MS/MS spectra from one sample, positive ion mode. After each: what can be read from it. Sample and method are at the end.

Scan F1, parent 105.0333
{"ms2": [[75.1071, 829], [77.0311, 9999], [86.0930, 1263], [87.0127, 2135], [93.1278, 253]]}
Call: Ion formula probably C7H5O+. A better scan would help confirm this. Much of the strong signal is not assigned to this ion. tR 9.4 min.

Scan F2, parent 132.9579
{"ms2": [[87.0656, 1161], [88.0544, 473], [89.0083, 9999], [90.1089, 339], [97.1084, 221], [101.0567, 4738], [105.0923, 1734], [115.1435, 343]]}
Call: Likely inorganic or metal-containing ion. A better scan would help confirm this. Confidence 0.75. tR 9.5 min.

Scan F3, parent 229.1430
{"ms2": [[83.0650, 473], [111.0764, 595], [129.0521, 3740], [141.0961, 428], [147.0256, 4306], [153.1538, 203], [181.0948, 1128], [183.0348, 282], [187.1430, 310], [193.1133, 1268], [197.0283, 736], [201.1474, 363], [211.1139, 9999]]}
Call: Ion formula probably C12H21O4+. A better scan would help confirm this. Much of the strong signal is not assigned to this ion. tR 9.5 min.

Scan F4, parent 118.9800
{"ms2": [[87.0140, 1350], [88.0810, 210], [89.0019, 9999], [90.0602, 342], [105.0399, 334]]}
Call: Likely inorganic or metal-containing ion. A better scan would help confirm this. Confidence 0.78. tR 9.4 min.

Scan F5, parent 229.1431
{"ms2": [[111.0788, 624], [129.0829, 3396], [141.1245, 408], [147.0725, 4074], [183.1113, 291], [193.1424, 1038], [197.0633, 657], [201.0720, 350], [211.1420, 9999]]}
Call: Ion formula probably C12H21O4+. A better scan would help confirm this. Much of the strong signal is not assigned to this ion. tR 9.5 min.

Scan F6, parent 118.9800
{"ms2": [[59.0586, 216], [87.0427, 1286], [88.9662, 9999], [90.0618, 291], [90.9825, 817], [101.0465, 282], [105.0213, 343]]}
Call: Likely inorganic or metal-containing ion. A better scan would help confirm this. Confidence 0.78. tR 9.5 min.

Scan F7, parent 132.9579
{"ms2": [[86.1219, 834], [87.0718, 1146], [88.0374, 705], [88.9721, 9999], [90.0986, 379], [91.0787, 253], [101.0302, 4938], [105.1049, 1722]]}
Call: Likely inorganic or metal-containing ion. A better scan would help confirm this. Confidence 0.68. tR 9.4 min.

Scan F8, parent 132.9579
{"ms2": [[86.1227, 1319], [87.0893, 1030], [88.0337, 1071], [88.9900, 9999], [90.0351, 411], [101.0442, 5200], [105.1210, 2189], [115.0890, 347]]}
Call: Likely inorganic or metal-containing ion. A better scan would help confirm this. Confidence 0.78. tR 9.5 min.

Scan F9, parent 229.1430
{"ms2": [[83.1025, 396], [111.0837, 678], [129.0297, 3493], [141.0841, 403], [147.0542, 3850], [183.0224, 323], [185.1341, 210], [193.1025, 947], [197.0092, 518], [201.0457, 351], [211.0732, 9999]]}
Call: Ion formula probably C12H21O4+. A better scan would help confirm this. Much of the strong signal is not assigned to this ion. tR 9.4 min.

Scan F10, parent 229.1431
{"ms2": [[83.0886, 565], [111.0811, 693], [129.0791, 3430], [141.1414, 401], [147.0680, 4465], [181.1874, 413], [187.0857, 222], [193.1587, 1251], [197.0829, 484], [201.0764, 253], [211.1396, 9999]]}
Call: The ion is C12H21O4+. A better scan would help confirm this. Much of the strong signal is not assigned to this ion. tR 9.5 min.

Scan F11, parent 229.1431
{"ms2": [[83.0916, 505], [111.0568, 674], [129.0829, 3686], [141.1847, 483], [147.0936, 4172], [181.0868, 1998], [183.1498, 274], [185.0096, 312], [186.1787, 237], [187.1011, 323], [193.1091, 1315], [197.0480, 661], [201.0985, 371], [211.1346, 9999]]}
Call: Ion formula probably C12H21O4+. A better scan would help confirm this. Confidence 0.73. tR 9.5 min.
Peak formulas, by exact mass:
  m/z 181.0868 C10H13O3+ (C2H8O lost)
  m/z 211.1346 C12H19O3+ (H2O lost)

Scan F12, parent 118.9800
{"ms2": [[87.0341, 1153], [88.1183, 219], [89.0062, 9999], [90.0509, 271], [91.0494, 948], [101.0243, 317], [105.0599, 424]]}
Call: Likely inorganic or metal-containing ion. A better scan would help confirm this. Confidence 0.78. tR 9.5 min.

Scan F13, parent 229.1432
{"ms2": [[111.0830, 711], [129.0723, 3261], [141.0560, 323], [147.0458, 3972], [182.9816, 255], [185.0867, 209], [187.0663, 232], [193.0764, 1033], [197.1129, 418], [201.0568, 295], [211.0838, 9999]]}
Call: The ion is C12H21O4+. A better scan would help confirm this. Much of the strong signal is not assigned to this ion. tR 9.4 min.

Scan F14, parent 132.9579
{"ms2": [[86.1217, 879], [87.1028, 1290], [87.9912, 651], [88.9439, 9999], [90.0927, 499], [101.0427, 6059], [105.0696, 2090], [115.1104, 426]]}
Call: Likely inorganic or metal-containing ion. A better scan would help confirm this. Confidence 0.72. tR 9.5 min.

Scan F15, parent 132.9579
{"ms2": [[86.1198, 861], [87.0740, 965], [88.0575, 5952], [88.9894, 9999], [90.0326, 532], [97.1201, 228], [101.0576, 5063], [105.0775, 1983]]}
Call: Likely inorganic or metal-containing ion. A better scan would help confirm this. Confidence 0.71. tR 9.5 min.

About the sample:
Sample origin: Homo sapiens
Mass spectrometer: LTQ Orbitrap Velos (Thermo Scientific)
Material: maternal plasma
Study: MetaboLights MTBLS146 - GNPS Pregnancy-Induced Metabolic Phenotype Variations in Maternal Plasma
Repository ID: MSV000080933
